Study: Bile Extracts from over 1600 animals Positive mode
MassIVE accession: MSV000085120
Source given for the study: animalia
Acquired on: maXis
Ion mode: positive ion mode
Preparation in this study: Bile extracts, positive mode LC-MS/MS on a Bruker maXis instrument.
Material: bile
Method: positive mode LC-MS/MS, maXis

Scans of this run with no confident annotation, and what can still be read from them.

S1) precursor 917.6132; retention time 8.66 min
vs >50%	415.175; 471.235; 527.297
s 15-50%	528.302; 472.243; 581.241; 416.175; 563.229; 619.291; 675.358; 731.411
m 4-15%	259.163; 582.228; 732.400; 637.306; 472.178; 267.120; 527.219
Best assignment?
[M+H]+ of C56H84O10; best candidate, uncertain: CC(C)(C)c1cc(CCC(=O)OCC(CO)(COC(=O)CCc2cc(C(C)(C)C)c(O)c(C(C)(C)C)c2)COC(=O)CCc2cc(C(C)(C)C)c(O)c(C(C)(C)C)c2)cc(C(C)(C)C)c1O.
Possible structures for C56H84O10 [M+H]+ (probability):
  CC(C)(C)c1cc(CCC(=O)OCC(CO)(COC(=O)CCc2cc(C(C)(C)C)c(O)c(C(C)(C)C)c2)COC(=O)CCc2cc(C(C)(C)C)c(O)c(C(C)(C)C)c2)cc(C(C)(C)C)c1O, p=0.69
  other, p=0.31
Peak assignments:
  267.120 C14H19O5+
  415.175 C23H27O7+
  527.297 C31H43O7+
  563.229 C32H35O9+
  581.241 C32H37O10+
  619.291 C36H43O9+
  637.306 C36H45O10+
  675.358 C40H51O9+
  731.411 C44H59O9+

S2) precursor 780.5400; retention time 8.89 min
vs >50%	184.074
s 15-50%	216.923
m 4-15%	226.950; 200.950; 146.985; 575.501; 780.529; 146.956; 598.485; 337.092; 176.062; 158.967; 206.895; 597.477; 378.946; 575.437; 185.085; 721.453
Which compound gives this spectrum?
Tentatively the lipid PC 36:6 (C44H76NO8P, [M+H]+). What was isolated is the M+2 isotope of that ion.

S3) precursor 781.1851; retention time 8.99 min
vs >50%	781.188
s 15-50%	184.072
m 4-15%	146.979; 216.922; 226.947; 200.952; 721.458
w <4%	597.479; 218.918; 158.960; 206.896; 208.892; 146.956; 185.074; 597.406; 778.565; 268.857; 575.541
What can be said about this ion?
Likely siloxane background ion. This scan alone may not settle the call.
